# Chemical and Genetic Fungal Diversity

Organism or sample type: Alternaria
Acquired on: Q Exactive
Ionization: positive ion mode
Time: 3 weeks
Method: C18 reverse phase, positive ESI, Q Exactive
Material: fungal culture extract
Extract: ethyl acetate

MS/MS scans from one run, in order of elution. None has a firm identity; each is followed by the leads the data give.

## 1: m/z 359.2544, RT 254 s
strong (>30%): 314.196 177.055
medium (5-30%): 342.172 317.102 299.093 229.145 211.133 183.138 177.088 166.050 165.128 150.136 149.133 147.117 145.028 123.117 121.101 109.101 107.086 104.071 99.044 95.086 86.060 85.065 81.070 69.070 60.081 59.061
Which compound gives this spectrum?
Losses from the precursor: C2H7N to 314.196. Low-mass fragments fit 165.128 C11H17O+, 149.133 C11H17+, 147.117 C11H15+, 109.101 C8H13+, 107.086 C8H11+, 104.071 C4H10NO2+, 99.044 C5H7O2+, 95.086 C7H11+, 86.060 C4H8NO+, 85.065 C5H9O+, 81.070 C6H9+, 69.070 C5H9+, 60.081 C3H10N+, 59.061 C2H7N2+. No confident formula. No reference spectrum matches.

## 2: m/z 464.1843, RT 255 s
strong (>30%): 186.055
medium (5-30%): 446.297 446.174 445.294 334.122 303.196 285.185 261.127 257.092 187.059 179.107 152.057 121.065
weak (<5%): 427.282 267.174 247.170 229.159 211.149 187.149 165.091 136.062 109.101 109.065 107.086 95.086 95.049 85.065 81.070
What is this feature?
Low-mass fragments fit 121.065 C8H9O+. Candidate ion formulas, none certain: C22H30N3O6S+ (score 0.22, explains 78%). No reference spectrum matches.

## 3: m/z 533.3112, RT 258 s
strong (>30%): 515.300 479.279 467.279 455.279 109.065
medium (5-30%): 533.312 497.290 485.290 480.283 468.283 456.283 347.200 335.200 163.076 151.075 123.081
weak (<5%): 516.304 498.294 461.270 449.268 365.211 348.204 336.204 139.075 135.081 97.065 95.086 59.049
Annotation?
C30H45O8+; most likely C30H44O8 as [M+H]+. No structure assigned. Confidence 0.83.
Annotated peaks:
  533.312 C30H45O8+ (precursor)
  515.300 C30H43O7+ (H2O lost)
  497.290 C30H41O6+ (2 H2O lost)
  485.290 C29H41O6+ (CH4O2 lost)
  479.279 C30H39O5+ (3 H2O lost)
  467.279 C29H39O5+ (CH6O3 lost)
  455.279 C28H39O5+ (C2H6O3 lost)
  449.268 C29H37O4+ (CH8O4 lost)
  163.076 C10H11O2+
  151.075 C9H11O2+
  123.081 C8H11O+
  109.065 C7H9O+

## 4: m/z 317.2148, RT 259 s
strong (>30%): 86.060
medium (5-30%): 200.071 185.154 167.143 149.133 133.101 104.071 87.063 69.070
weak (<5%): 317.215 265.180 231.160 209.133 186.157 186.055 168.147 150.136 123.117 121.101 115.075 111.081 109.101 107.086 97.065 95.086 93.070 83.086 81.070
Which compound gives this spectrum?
Low-mass fragments fit 167.143 C11H19O+, 104.071 C4H10NO2+, 86.060 C4H8NO+, 69.070 C5H9+. No confident formula. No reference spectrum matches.

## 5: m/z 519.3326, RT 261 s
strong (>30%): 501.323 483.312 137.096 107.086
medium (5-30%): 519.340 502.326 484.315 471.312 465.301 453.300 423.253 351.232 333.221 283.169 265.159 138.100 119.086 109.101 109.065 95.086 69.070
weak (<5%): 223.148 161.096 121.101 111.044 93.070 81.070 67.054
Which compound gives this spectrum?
C30H47O7+; most likely C30H46O7 as [M+H]+. No structure assigned. Confidence 0.76.
Annotated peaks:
  483.312 C30H43O5+ (2 H2O lost)
  471.312 C29H43O5+ (CH4O2 lost)
  465.301 C30H41O4+ (3 H2O lost)
  453.300 C29H41O4+ (CH6O3 lost)
  423.253 C27H35O4+ (C3H12O3 lost)
  283.169 C19H23O2+
  265.159 C19H21O+
  223.148 C17H19+
  161.096 C11H13O+
  137.096 C9H13O+
  119.086 C9H11+
  109.101 C8H13+
  109.065 C7H9O+
  107.086 C8H11+
  95.086 C7H11+
  93.070 C7H9+
  81.070 C6H9+
  69.070 C5H9+
  67.054 C5H7+

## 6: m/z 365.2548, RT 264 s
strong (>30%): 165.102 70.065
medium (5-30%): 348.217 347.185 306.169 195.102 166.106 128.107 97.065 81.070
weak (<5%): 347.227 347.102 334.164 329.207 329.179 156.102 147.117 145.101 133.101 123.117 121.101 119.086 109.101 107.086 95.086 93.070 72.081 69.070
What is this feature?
Low-mass fragments fit 165.102 C9H13N2O+, 128.107 C7H14NO+, 97.065 C6H9O+, 81.070 C6H9+, 70.065 C4H8N+. Commonly read as 70.065 (proline immonium), though other structures fit. Candidate ion formulas, none certain: C19H33N4O3+ (score 0.34, explains 86%). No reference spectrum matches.

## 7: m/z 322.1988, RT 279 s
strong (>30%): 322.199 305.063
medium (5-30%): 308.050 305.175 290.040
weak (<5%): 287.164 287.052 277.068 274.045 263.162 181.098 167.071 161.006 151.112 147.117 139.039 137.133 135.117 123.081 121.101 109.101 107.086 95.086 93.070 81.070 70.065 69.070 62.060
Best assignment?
Composition C16H29NNaO4+; not identified further. Another ion of the same compound would help confirm this.

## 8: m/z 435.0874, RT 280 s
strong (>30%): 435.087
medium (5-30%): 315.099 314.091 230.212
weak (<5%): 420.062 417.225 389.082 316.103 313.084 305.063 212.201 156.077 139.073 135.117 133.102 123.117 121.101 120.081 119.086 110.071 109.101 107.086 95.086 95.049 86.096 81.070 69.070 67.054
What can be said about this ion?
Losses from the precursor: CH2O2 to 389.082. Low-mass fragments fit 156.077 C6H10N3O2+, 135.117 C10H15+, 133.102 C10H13+, 120.081 C8H10N+, 119.086 C9H11+, 110.071 C5H8N3+, 109.101 C8H13+, 107.086 C8H11+, 95.086 C7H11+, 95.049 C6H7O+, 86.096 C5H12N+, 81.070 C6H9+, 69.070 C5H9+, 67.054 C5H7+. Commonly read as 86.096 (leucine or isoleucine immonium), though other structures fit. No confident formula. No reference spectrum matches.

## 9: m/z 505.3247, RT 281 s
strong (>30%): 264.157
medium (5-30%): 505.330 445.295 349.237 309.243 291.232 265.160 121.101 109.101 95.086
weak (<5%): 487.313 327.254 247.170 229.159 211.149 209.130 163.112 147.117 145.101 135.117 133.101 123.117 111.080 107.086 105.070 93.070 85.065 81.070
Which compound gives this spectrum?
Low-mass fragments fit 109.101 C8H13+, 95.086 C7H11+. Candidate ion formulas, none certain: C26H46N2NaO6+ (score 0.08, explains 90%). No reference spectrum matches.

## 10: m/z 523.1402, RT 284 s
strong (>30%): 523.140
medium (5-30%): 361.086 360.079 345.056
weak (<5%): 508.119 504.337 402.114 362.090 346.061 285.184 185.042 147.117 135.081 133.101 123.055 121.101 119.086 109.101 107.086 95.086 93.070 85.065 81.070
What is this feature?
Losses from the precursor: C6H10O5 to 361.086. Low-mass fragments fit 135.081 C9H11O+, 109.101 C8H13+, 95.086 C7H11+, 81.070 C6H9+. No confident formula. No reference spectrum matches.

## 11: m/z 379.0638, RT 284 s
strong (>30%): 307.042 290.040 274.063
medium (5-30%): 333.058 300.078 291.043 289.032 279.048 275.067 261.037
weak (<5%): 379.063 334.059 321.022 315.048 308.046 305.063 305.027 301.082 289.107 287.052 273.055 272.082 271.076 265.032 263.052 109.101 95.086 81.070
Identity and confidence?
C21H15O5S+; most likely C21H14O5S as [M+H]+. No structure assigned. Confidence 0.78.
Annotated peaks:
  379.063 C21H15O5S+ (precursor)
  333.058 C20H13O3S+ (CH2O2 lost)
  307.042 C18H11O3S+ (C3H4O2 lost)
  300.078 C20H12O3+•
  290.040 C18H10O2S+•
  279.048 C17H11O2S+ (C4H4O3 lost)
  274.063 C18H10O3+•
  261.037 C17H9OS+ (C4H6O4 lost)

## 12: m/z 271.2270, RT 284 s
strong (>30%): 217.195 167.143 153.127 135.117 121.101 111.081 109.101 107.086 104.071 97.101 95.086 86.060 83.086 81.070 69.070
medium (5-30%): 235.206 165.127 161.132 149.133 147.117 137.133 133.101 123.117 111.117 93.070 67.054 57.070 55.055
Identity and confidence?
Composition C16H31O3+; not identified further. Confidence 1.00.
Annotated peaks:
  235.206 C16H27O+ (2 H2O lost)
  217.195 C16H25+ (3 H2O lost)
  167.143 C11H19O+ (C5H12O2 lost)
  153.127 C10H17O+ (C6H14O2 lost)
  149.133 C11H17+ (C5H14O3 lost)
  147.117 C11H15+ (C5H16O3 lost)
  137.133 C10H17+ (C6H14O3 lost)
  135.117 C10H15+ (C6H16O3 lost)
  133.101 C10H13+ (C6H18O3 lost)
  111.117 C8H15+ (C8H16O3 lost)
  111.081 C7H11O+ (C9H20O2 lost)
  109.101 C8H13+ (C8H18O3 lost)
  107.086 C8H11+ (C8H20O3 lost)
  97.101 C7H13+ (C9H18O3 lost)
  95.086 C7H11+ (C9H20O3 lost)
  93.070 C7H9+ (C9H22O3 lost)
  83.086 C6H11+ (C10H20O3 lost)
  81.070 C6H9+ (C10H22O3 lost)
  69.070 C5H9+
  67.054 C5H7+
  57.070 C4H9+
  55.055 C4H7+

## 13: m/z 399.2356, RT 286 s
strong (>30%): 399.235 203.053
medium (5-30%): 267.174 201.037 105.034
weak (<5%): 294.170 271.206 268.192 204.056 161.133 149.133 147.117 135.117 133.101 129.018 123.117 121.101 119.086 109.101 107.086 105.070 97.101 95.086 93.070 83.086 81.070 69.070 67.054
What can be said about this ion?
Best ion formula, uncertain: C19H36NaO7+. Confidence 0.61.
Annotated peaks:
  399.235 C19H36NaO7+ (precursor)
  203.053 C6H12NaO6+ (C13H24O lost)
  201.037 C6H10NaO6+ (C13H26O lost)
  109.101 C8H13+
  107.086 C8H11+
  105.034 C7H5O+
  95.086 C7H11+
  81.070 C6H9+
  69.070 C5H9+

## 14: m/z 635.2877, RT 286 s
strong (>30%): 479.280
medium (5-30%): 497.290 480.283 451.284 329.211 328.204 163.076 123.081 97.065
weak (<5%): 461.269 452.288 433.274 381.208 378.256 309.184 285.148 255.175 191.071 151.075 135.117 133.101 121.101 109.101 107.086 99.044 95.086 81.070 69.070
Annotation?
Low-mass fragments fit 123.081 C8H11O+, 97.065 C6H9O+. No confident formula. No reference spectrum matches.

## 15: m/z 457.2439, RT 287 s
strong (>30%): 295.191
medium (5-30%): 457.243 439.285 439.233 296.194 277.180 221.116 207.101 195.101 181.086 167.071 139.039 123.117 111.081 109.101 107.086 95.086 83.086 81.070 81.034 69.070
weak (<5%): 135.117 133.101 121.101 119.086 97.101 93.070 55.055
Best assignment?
Best ion formula, uncertain: C23H37O9+. Confidence 0.68.
Annotated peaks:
  457.243 C23H37O9+ (precursor)
  439.233 C23H35O8+ (H2O lost)
  295.191 C17H27O4+ (C6H10O5 lost)
  277.180 C17H25O3+ (C6H12O6 lost)
  221.116 C13H17O3+
  207.101 C12H15O3+
  195.101 C11H15O3+
  181.086 C10H13O3+
  167.071 C9H11O3+
  139.039 C7H7O3+
  133.101 C10H13+
  111.081 C7H11O+
  109.101 C8H13+
  107.086 C8H11+
  97.101 C7H13+
  95.086 C7H11+
  93.070 C7H9+
  83.086 C6H11+
  81.070 C6H9+
  81.034 C5H5O+
  69.070 C5H9+
  55.055 C4H7+
